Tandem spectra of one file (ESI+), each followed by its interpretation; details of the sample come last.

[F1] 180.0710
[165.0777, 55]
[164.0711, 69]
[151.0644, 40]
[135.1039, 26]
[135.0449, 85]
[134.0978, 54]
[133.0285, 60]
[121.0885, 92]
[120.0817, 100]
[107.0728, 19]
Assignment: Probably not a sample metabolite as such: calcium adduct ion, CaC8H14NO+. Elutes at 0.5 min.

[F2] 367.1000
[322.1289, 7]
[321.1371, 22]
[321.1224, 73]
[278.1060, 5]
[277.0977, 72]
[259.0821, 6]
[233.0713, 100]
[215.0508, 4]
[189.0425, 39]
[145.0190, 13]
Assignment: Probably not a sample metabolite as such: iron adduct ion, FeC12H27N2O5S+. Elutes at 3.1 min.

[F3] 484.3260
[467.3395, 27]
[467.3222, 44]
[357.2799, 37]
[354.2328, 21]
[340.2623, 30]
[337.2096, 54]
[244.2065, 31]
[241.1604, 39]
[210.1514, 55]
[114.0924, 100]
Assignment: Ion formula probably C26H46NO7+. The call may need more than this one scan. Elutes at 3.7 min.

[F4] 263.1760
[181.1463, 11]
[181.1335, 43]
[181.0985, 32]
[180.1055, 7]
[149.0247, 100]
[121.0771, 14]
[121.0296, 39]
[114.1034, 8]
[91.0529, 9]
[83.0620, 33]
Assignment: Peaks explained: 181.1335 C10H17N2O+, 181.0985 C9H13N2O2+, 121.0771 C7H9N2+, 121.0296 C7H5O2+. Ion formula probably C15H23N2O2+. Elutes at 4.3 min.
Candidates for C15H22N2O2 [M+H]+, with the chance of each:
  Hydrogenated MDI, O=C=NC1CCC(CC2CCC(N=C=O)CC2)CC1: 0.30
  none of these: 0.70

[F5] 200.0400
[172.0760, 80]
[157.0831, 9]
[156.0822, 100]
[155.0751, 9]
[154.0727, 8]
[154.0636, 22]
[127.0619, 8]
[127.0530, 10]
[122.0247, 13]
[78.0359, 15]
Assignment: Probably not a sample metabolite as such: calcium adduct ion, CaC5H12N4S+. Elutes at 4.6 min.

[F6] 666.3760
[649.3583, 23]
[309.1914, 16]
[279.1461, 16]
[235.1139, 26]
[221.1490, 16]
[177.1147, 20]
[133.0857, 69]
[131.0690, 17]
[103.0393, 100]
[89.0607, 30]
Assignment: Ion formula probably C31H56NO14+. The call may need more than this one scan. Elutes at 4.7 min.

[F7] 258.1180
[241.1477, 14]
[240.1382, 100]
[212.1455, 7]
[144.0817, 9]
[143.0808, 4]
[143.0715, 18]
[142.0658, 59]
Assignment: Probably not a sample metabolite as such: calcium adduct ion, CaC14H20NO+. Elutes at 4.8 min.

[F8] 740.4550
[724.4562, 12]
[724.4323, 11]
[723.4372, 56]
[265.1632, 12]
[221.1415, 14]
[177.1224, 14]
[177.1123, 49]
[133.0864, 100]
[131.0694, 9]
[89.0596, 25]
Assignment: Fragments: 723.4372 C32H67O17+, 177.1123 C8H17O4+, 133.0864 C6H13O3+, 89.0596 C4H9O2+. [M+NH4]+ of C32H66O17; best candidate, uncertain: HO-PEG16-OH, OCCOCCOCCOCCOCCOCCOCCOCCOCCOCCOCCOCCOCCOCCOCCOCCO. Elutes at 4.9 min.
Candidates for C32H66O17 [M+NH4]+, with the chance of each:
  HO-PEG16-OH, OCCOCCOCCOCCOCCOCCOCCOCCOCCOCCOCCOCCOCCOCCOCCOCCO: 0.67
  none of these: 0.33

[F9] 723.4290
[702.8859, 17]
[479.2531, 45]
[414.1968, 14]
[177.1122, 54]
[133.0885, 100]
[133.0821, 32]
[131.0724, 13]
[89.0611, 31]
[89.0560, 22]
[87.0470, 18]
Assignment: Main product ions: 177.1122 C8H17O4+, 89.0611 C4H9O2+. Ion formula probably C32H67O17+. Much of the strong signal is not assigned to this ion. Elutes at 4.9 min.

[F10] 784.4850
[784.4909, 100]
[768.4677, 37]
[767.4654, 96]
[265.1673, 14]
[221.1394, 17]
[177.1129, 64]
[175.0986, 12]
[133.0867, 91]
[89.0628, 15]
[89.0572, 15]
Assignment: Fragments: 767.4654 C34H71O18+, 221.1394 C10H21O5+, 177.1129 C8H17O4+, 133.0867 C6H13O3+. Ion C34H74NO18+, likely [M+NH4]+ of C34H70O18; structure open. Likely class: Organooxygen compounds. Elutes at 5.0 min.
Candidates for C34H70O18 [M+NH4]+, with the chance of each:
  HO-PEG17-OH, OCCOCCOCCOCCOCCOCCOCCOCCOCCOCCOCCOCCOCCOCCOCCOCCOCCO: 0.30
  none of these: 0.70

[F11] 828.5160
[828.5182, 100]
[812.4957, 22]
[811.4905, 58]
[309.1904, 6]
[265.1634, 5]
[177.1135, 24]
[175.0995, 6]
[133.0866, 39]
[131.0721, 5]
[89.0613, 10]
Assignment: Losses from the precursor: NH3 to 811.4905. [M+NH4]+ of C36H74O19; best candidate, uncertain: OCCOCCOCCOCCOCCOCCOCCOCCOCCOCCOCCOCCOCCOCCOCCOCCOCCOCCO. Likely class: Organooxygen compounds. Elutes at 5.1 min.
Candidates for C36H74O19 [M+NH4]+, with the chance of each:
  OCCOCCOCCOCCOCCOCCOCCOCCOCCOCCOCCOCCOCCOCCOCCOCCOCCOCCO: 0.62
  none of these: 0.38

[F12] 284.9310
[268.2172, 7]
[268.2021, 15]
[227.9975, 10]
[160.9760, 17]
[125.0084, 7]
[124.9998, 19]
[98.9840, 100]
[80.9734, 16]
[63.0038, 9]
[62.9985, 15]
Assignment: Reads as inorganic or metal-containing ion. A better scan would help confirm this. Elutes at 5.9 min.

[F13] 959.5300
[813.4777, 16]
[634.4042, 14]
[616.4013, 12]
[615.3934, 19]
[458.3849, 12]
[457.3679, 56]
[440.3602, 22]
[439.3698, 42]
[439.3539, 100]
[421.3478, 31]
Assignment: Losses from the precursor: C6H10O4 to 813.4777. Assigned ions: 457.3679 C30H49O3+, 439.3539 C30H47O2+. Ion C48H79O19+, likely [M+H]+ of C48H78O19; structure open. Elutes at 6.1 min.
Candidates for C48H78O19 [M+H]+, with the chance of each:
  CC1OC(OC2C(OC3C(OC4CCC5(C)C(CCC6(C)C5CC=C5C7CC(C)(CO)CC(O)C7(C)CCC56C)C4(C)CO)OC(C(=O)O)C(O)C3O)OC(CO)C(O)C2O)C(O)C(O)C1O: 0.25
  soyasaponin A3, CC1OC(OC2C(OC3C(OC4CCC5(C)C(CCC6(C)C5CC=C5C7CC(C)(C)C(O)C(O)C7(C)CCC56C)C4(C)CO)OC(C(=O)O)C(O)C3O)OC(CO)C(O)C2O)C(O)C(O)C1O: 0.08
  none of these: 0.67

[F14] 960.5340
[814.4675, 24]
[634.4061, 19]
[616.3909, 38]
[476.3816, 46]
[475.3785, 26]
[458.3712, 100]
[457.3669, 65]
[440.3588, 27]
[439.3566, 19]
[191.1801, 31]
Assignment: Ion formula probably C48H79O19+. The selected precursor is its M+1 isotope peak. Elutes at 6.2 min.

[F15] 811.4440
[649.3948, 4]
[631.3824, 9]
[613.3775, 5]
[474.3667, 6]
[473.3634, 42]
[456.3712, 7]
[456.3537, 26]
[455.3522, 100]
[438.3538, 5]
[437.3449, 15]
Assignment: Assigned ions: 631.3824 C36H55O9+, 473.3634 C30H49O4+, 455.3522 C30H47O3+. Tentatively CC1(C)CCC2(C(=O)O)CCC3(C)C(=CCC4C5(C)CCC(OC6OC(C(=O)O)C(O)C(O)C6OC6OC(CO)C(O)C(O)C6O)C(C)(CO)C5CCC43C)C2C1 or a related isomer (C42H66O15, [M+H]+). Elutes at 6.2 min.

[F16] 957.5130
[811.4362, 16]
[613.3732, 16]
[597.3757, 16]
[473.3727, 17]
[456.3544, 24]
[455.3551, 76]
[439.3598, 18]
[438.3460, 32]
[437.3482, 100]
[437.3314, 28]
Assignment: Fragment formulas: 811.4362 C38H67O18+, 613.3732 C36H53O8+, 597.3757 C36H53O7+, 455.3551 C30H47O3+, 439.3598 C30H47O2+, 437.3482 C23H49O7+. Ion formula probably C48H77O19+. Elutes at 6.5 min.
Candidates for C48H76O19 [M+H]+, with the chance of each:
  CC1OC(OC2C(OC3C(OC4CCC5(C)C(CCC6(C)C5C(=O)C=C5C7CC(C)(C)CC(O)C7(C)CCC56C)C4(C)CO)OC(C(=O)O)C(O)C3O)OC(CO)C(O)C2O)C(O)C(O)C1O: 0.09
  CC1OC(OC2CC(C)(C)CC3C4=CC(=O)C5C6(C)CCC(OC7OC(C(=O)O)C(O)C(O)C7OC7OC(CO)C(O)C(O)C7O)C(C)(CO)C6CCC5(C)C4(C)CCC23C)C(O)C(O)C1O: 0.06
  CC1OC(OC2C(OC3C(OC4CCC5(C)C(CCC6(C)C5CC=C5C7CC(C)(C)CC(O)C7(C)C(=O)CC56CO)C4(C)C)OC(C(=O)O)C(O)C3O)OC(CO)C(O)C2O)C(O)C(O)C1O: 0.06
  none of these: 0.79

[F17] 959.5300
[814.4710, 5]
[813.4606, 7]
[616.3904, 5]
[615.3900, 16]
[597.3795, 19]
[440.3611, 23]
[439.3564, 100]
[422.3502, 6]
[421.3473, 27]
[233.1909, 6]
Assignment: Ion formula probably C48H79O19+. The call may need more than this one scan. Elutes at 6.5 min.

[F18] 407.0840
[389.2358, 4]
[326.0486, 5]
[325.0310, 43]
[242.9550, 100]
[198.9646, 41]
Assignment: Reads as inorganic or metal-containing ion. Elutes at 6.7 min.

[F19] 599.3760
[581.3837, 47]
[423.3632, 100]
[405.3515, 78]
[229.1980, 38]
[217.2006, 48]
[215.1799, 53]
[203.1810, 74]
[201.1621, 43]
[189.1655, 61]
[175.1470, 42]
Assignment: Main product ions: 215.1799 C16H23+, 201.1621 C15H21+. Ion formula probably C36H55O5S+. Elutes at 7.2 min.

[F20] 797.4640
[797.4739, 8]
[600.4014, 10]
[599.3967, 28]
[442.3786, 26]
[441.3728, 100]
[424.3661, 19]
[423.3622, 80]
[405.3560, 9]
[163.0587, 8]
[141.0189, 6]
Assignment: Fragments: 441.3728 C30H49O2+, 423.3622 C30H47O+, 405.3560 C23H49O5+, 163.0587 C6H11O5+. Tentatively Soyasaponin III, CC1(C)CC(O)C2(C)CCC3(C)C(=CCC4C5(C)CCC(OC6OC(C(=O)O)C(O)C(O)C6OC6OC(CO)C(O)C(O)C6O)C(C)(CO)C5CCC43C)C2C1 or a related isomer (C42H68O14, [M+H]+). Likely class: Prenol lipids. Elutes at 7.2 min.
Candidates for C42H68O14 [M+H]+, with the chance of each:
  Soyasaponin III, CC1(C)CC(O)C2(C)CCC3(C)C(=CCC4C5(C)CCC(OC6OC(C(=O)O)C(O)C(O)C6OC6OC(CO)C(O)C(O)C6O)C(C)(CO)C5CCC43C)C2C1: 0.65
  CC1(C)CC2C3=CCC4C5(C)CCC(OC6OC(C(=O)O)C(O)C(O)C6OC6OC(CO)C(O)C(O)C6O)C(C)(CO)C5CCC4(C)C3(C)CCC2(C)CC1O: 0.07
  none of these: 0.28

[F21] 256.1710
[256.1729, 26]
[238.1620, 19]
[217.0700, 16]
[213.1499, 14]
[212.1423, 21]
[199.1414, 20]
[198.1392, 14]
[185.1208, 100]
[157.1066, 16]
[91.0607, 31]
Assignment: Losses from the precursor: H2O to 238.1620. Ion formula probably C17H22NO+. A better scan would help confirm this. Elutes at 7.5 min.

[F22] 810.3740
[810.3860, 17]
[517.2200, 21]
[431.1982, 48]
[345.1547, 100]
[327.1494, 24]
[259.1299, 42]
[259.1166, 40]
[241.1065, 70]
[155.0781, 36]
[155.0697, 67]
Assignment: The ion is C36H60NO19+. A better scan would help confirm this. Elutes at 8.1 min.

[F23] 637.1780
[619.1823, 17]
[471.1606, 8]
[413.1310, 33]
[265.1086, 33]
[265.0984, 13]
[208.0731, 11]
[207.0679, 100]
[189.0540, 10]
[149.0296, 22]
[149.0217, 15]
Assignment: Main product ions: 413.1310 C15H25O13+, 265.1086 C14H17O5+, 189.0540 C11H9O3+. Ion formula probably C29H33O16+. Much of the strong signal is not assigned to this ion. Elutes at 8.4 min.

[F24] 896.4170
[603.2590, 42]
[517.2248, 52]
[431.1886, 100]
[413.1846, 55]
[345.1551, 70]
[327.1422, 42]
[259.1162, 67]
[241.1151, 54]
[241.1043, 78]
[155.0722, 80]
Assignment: Ion formula probably C40H66NO21+. Another ion of the same compound would help confirm this. Elutes at 8.5 min.

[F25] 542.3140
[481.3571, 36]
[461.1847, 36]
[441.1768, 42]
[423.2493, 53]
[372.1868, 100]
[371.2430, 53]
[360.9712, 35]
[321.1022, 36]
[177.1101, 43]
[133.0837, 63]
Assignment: Ion formula probably C25H44N5O8+. The call may need more than this one scan. Elutes at 8.9 min.

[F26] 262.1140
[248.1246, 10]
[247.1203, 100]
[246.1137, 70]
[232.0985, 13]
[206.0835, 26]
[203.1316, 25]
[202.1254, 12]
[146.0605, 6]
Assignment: Probably not a sample metabolite as such: calcium adduct ion, CaC10H24NO2S+. Elutes at 9.3 min.

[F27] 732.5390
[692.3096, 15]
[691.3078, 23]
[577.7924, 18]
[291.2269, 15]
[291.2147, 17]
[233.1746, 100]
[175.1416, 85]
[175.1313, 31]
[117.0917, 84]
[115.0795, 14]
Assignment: [M+NH4]+ of C36H74O13; best candidate, uncertain: PPG (12), CC(O)COC(C)COC(C)COC(C)COC(C)COC(C)COC(C)COC(C)COC(C)COC(C)COC(C)COC(C)CO. Likely class: Organooxygen compounds. A better scan would help confirm this. Elutes at 9.5 min.
Candidates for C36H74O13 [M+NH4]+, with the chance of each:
  PPG (12), CC(O)COC(C)COC(C)COC(C)COC(C)COC(C)COC(C)COC(C)COC(C)COC(C)COC(C)COC(C)CO: 0.50
  none of these: 0.50

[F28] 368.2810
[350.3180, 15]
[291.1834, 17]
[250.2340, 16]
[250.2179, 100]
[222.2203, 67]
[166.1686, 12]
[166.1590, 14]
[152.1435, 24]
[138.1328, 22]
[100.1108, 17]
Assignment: Peaks explained: 250.2179 C16H28NO+, 222.2203 C15H28N+. Ion formula probably C21H38NO4+. Elutes at 9.7 min.

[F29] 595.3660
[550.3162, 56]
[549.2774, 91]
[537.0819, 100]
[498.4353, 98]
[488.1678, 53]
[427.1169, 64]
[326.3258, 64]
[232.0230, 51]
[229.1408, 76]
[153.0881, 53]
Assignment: Ion formula probably C34H52NaO7+. Another ion of the same compound would help confirm this. Elutes at 10.2 min.

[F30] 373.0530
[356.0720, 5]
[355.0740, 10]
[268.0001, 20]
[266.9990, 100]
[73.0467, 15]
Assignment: Reads as siloxane background ion. Elutes at 11.1 min.

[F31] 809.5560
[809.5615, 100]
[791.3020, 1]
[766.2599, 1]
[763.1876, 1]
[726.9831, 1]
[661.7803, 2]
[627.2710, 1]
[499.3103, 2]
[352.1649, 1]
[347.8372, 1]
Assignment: Ion formula probably C40H82NaO14+. Another ion of the same compound would help confirm this. Elutes at 11.5 min.

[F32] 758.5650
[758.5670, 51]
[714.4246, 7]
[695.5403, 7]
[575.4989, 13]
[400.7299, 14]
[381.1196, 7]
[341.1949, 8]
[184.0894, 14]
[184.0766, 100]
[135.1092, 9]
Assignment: Ion C42H81NO8P+, likely [M+H]+ of C42H80NO8P; structure open. Elutes at 12.3 min.

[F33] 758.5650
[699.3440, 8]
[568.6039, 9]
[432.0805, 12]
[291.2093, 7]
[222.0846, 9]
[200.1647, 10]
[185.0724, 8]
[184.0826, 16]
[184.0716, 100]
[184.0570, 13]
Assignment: Main product ions: 200.1647 C11H22NO2+, 184.0716 C5H15NO4P+. Ion formula probably C42H81NO8P+. Elutes at 12.3 min.

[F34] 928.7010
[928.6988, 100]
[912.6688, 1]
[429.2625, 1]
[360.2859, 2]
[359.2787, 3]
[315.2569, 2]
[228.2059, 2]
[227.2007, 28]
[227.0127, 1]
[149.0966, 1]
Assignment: Ion formula probably C48H98NO15+. Elutes at 13.4 min.
Candidates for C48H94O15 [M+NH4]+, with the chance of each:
  CCCCCCCCCCCC(=O)OCCOCCOCCOCCOCCOCCOCCOCCOCCOCCOCCOCCOC(=O)CCCCCCCCCCC: 0.41
  none of these: 0.59

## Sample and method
Source given for the study: cover crops
Preparation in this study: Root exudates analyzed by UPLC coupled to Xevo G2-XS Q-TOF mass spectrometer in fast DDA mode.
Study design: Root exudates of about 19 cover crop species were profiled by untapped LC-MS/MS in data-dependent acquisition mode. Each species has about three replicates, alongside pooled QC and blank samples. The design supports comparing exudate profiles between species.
This injection: material: root exudate
Project: CoverCrop RootExudates LCMS/MS DDA
